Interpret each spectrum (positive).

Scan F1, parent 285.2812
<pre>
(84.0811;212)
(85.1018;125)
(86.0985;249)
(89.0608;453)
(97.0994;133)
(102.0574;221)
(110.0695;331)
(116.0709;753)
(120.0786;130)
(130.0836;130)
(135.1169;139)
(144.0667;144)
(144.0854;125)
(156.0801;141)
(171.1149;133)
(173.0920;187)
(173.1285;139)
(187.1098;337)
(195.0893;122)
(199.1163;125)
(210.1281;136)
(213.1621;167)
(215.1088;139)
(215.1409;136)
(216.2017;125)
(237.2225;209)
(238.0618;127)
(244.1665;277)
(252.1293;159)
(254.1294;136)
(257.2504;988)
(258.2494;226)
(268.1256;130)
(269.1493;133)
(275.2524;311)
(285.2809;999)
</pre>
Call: Precursor loses C2H4 to 257.2504. Small ions: 89.0608 C4H9O2+, 85.1018 C6H13+, 84.0811 C5H10N+. Formula: undetermined. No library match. RT = 104 s

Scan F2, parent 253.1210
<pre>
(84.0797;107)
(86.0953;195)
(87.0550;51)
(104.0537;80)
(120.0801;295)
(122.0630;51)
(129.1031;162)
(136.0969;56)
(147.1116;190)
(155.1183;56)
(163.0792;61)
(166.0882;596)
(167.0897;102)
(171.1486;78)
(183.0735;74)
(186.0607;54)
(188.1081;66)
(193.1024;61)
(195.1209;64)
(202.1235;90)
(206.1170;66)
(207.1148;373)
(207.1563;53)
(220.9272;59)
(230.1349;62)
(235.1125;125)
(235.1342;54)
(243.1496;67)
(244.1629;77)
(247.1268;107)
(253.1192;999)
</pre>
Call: Precursor loses H2O to 235.1125, CH2O2 to 207.1148. Fragments: 207.1148 C11H15N2O2+, 166.0882 C9H12NO2+, 120.0801 C8H10N+, 86.0953 C5H12N+. Tentatively Ser-phe, NC(CO)C(=O)NC(Cc1ccccc1)C(=O)O or a related isomer (C12H16N2O4, [M+H]+). Likely class: Carboxylic acids and derivatives. (p = 0.69). RT = 105 s.
Possible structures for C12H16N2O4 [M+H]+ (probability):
Ser-phe, NC(CO)C(=O)NC(Cc1ccccc1)C(=O)O 0.69
other 0.31

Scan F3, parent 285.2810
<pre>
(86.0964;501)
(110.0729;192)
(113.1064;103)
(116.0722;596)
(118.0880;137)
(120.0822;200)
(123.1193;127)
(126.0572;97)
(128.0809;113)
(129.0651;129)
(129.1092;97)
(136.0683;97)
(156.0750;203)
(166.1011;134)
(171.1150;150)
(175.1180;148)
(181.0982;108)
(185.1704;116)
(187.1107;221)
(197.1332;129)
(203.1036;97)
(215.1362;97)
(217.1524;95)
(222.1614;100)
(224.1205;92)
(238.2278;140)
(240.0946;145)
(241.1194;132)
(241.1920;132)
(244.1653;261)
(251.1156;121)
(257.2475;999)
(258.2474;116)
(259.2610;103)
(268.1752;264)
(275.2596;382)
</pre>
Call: Formula: undetermined. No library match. RT = 106 s

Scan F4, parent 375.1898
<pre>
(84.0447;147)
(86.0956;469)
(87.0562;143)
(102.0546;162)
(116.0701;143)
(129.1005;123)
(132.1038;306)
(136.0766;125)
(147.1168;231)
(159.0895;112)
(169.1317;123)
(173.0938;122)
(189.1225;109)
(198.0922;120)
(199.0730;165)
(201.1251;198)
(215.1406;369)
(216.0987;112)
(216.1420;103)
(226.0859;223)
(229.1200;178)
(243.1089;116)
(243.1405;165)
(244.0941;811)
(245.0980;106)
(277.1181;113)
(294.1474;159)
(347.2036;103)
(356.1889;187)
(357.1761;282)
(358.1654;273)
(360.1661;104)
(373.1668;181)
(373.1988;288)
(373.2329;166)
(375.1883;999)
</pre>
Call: Precursor loses NH3 to 358.1654. C15H27N4O7+; most likely C15H26N4O7 as [M+H]+. No structure assigned. A better scan would help confirm this. (p = 0.87). RT = 106 s

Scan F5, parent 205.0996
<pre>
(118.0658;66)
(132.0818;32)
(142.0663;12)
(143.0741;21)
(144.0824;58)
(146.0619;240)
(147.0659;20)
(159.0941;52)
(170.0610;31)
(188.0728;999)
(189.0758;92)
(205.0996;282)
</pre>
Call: Precursor loses NH3 to 188.0728. Fragment formulas: 188.0728 C11H10NO2+, 159.0941 C10H11N2+, 146.0619 C9H8NO+, 144.0824 C10H10N+, 118.0658 C8H8N+. Likely Tryptophan, NC(Cc1c[nH]c2ccccc12)C(=O)O (C11H12N2O2, [M+H]+). Likely class: Indoles and derivatives. (p = 0.84). RT = 106 s.
Possible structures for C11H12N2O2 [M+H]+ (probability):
Tryptophan, NC(Cc1c[nH]c2ccccc12)C(=O)O 0.84
other 0.16

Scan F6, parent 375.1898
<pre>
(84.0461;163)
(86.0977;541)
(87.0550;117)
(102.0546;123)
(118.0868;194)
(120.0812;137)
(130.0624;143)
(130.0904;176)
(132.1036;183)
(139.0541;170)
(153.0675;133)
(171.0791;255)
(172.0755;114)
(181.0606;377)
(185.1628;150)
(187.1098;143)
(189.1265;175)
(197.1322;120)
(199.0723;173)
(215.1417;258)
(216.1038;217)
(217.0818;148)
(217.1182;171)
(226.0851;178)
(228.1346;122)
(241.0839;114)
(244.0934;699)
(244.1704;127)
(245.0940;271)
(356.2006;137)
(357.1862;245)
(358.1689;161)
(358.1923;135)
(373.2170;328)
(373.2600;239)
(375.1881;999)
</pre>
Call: C15H27N4O7+; most likely C15H26N4O7 as [M+H]+. No structure assigned. A better scan would help confirm this. (p = 0.90). RT = 107 s

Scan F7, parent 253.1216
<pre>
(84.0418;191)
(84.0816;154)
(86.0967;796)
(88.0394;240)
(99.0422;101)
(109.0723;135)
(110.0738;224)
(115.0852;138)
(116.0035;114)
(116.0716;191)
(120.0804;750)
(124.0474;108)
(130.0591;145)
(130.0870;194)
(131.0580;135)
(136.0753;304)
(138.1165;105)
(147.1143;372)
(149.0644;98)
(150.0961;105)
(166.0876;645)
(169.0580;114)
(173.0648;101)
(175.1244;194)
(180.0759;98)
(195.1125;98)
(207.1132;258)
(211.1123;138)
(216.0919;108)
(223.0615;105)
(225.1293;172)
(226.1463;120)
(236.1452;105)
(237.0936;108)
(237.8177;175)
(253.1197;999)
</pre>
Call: Precursor loses CO to 225.1293, C2H2O to 211.1123. C12H17N2O4+; most likely C12H16N2O4 as [M+H]+. No structure assigned. A better scan would help confirm this. (p = 0.82). RT = 107 s.
Possible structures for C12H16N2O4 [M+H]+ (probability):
Ser-phe, NC(CO)C(=O)NC(Cc1ccccc1)C(=O)O 0.17
other 0.83

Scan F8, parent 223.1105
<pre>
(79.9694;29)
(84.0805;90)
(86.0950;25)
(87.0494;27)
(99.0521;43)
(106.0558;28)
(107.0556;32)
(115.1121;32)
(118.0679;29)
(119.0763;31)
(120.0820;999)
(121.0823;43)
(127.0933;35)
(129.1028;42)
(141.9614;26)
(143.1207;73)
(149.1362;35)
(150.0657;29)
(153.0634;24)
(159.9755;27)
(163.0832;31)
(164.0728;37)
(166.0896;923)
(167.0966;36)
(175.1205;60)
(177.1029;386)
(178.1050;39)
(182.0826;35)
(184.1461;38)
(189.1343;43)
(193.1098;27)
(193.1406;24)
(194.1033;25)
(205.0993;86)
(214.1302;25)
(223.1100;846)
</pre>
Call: Main product ions: 205.0993 C11H13N2O2+, 177.1029 C10H13N2O+, 120.0820 C8H10N+, 84.0805 C5H10N+. [M+H]+ of C11H14N2O3; probably Glycyl-phenylalanine, NCC(=O)NC(Cc1ccccc1)C(=O)O or a near isomer. (p = 0.89). RT = 107 s.
Possible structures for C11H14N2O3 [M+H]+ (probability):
Glycyl-phenylalanine, NCC(=O)NC(Cc1ccccc1)C(=O)O 0.89
other 0.11

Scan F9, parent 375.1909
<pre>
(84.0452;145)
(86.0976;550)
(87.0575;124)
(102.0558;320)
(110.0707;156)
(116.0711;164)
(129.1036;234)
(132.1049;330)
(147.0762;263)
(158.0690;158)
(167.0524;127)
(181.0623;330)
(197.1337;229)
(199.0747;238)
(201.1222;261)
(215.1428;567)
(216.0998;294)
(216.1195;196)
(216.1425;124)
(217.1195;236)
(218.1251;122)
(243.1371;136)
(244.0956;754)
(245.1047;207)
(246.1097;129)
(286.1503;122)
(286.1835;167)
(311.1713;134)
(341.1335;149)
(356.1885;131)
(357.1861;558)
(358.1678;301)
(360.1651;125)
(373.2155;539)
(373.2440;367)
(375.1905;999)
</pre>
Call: Precursor loses NH3 to 358.1678. C15H27N4O7+; most likely C15H26N4O7 as [M+H]+. No structure assigned. A better scan would help confirm this. (p = 0.88). RT = 108 s

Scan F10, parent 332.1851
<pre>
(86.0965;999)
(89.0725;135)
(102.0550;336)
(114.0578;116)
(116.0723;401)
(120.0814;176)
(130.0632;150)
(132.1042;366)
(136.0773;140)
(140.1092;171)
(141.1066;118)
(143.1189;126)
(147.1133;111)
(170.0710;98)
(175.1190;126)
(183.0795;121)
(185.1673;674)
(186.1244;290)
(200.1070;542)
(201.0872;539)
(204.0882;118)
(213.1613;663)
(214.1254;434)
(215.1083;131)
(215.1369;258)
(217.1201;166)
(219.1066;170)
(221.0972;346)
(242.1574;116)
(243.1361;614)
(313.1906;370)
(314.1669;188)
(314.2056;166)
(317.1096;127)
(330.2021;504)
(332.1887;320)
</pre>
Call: C14H26N3O6+; most likely C14H25N3O6 as [M+H]+. No structure assigned. A better scan would help confirm this. (p = 0.91). RT = 108 s

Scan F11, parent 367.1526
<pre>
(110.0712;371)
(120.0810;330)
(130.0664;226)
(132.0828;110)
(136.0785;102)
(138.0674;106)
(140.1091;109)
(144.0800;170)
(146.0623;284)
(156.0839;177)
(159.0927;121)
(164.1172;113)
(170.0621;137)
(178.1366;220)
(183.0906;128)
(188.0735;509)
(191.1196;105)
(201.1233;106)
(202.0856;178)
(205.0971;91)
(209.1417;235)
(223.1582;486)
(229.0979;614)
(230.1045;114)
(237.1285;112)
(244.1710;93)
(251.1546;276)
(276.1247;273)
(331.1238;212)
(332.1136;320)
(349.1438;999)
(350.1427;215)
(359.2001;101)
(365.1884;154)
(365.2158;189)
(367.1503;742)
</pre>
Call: Precursor loses H2O to 349.1438, H2O + NH3 to 332.1136, C6H8O6 to 191.1196. C17H23N2O7+; most likely C17H22N2O7 as [M+H]+. No structure assigned. A better scan would help confirm this. (p = 0.72). RT = 109 s.
Possible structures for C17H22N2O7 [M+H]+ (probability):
1-beta-D-Glucopyranosyl-L-tryptophan, NC(Cc1cn(C2OC(CO)C(O)C(O)C2O)c2ccccc12)C(=O)O 0.30
other 0.70

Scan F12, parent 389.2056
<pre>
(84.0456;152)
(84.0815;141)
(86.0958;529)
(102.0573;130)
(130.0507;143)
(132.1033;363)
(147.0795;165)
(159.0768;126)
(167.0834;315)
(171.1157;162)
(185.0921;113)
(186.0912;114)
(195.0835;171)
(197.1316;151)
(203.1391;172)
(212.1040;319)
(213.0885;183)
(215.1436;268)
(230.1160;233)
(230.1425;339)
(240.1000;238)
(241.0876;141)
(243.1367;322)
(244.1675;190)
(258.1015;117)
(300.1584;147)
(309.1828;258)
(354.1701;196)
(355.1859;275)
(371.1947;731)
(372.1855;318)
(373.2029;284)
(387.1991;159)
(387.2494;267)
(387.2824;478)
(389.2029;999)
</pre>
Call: Precursor loses H2O to 371.1947, H2O + NH3 to 354.1701. C16H29N4O7+; most likely C16H28N4O7 as [M+H]+. No structure assigned. A better scan would help confirm this. (p = 0.91). RT = 110 s

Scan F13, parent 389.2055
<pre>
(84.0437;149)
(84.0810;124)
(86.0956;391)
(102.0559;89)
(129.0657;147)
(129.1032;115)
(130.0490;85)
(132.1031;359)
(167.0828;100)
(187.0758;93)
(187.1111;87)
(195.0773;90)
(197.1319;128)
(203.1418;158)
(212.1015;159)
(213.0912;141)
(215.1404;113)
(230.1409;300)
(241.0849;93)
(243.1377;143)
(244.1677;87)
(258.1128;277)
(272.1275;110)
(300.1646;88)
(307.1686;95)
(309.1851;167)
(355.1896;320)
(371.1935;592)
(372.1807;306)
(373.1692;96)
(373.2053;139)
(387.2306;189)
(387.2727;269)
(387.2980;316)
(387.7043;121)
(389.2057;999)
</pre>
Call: Precursor loses NH3 to 372.1807, H2O to 371.1935. C16H29N4O7+; most likely C16H28N4O7 as [M+H]+. No structure assigned. A better scan would help confirm this. (p = 0.91). RT = 111 s

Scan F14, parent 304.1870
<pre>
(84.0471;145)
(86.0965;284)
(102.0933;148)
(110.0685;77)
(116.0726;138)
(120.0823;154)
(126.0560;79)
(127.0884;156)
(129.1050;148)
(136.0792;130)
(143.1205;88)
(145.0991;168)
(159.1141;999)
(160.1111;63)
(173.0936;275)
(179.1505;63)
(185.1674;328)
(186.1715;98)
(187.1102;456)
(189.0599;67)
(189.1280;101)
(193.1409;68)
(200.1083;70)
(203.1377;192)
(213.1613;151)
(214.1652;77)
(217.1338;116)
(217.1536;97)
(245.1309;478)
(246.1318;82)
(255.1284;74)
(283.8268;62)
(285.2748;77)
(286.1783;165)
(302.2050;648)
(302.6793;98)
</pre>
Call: Precursor loses H2O to 286.1783. Small ions: 143.1205 C7H15N2O+, 116.0726 C5H10NO2+, 86.0965 C5H12N+. Formula: undetermined. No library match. RT = 111 s

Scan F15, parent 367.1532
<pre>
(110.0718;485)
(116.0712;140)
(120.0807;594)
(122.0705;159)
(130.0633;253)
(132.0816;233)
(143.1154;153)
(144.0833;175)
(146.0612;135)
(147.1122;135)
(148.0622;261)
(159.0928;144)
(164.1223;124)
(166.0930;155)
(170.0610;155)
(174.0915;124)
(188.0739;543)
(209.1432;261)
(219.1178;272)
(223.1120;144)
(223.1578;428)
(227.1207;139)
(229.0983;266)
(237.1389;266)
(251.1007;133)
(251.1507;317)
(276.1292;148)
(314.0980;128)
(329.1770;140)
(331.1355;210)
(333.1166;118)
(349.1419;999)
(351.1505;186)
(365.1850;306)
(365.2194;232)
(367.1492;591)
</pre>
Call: Precursor loses H2O to 349.1419, 2 H2O to 331.1355. C17H23N2O7+; most likely C17H22N2O7 as [M+H]+. No structure assigned. A better scan would help confirm this. (p = 0.71). RT = 111 s.
Possible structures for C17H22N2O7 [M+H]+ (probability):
1-beta-D-Glucopyranosyl-L-tryptophan, NC(Cc1cn(C2OC(CO)C(O)C(O)C2O)c2ccccc12)C(=O)O 0.30
other 0.70

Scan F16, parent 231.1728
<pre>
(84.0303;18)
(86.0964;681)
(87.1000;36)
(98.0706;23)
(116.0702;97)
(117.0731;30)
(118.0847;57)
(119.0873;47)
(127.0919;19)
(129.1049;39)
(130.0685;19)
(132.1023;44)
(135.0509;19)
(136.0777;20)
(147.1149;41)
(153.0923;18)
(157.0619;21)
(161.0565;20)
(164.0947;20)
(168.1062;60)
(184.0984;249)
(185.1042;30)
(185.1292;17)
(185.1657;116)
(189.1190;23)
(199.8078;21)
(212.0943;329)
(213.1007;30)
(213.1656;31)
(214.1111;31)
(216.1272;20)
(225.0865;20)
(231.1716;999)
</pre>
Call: C11H23N2O3+; most likely C11H22N2O3 as [M+H]+. No structure assigned. Likely class: Carboxylic acids and derivatives. A better scan would help confirm this. (p = 0.93). RT = 113 s.
Possible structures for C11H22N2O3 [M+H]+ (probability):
2-(5-aminopentanoylamino)-4-methylpentanoic acid, CC(C)CC(NC(=O)CCCCN)C(=O)O 0.32
2-(5-aminopentanoylamino)-3-methylpentanoic acid, CCC(C)C(NC(=O)CCCCN)C(=O)O (in silico) 0.03
other 0.65

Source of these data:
Source: Mus musculus
Instrument: maXis
Preparation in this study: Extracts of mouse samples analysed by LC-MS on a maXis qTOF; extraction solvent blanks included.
Model: MUP-uPA
Genotype: Cd8a knockout
Dataset: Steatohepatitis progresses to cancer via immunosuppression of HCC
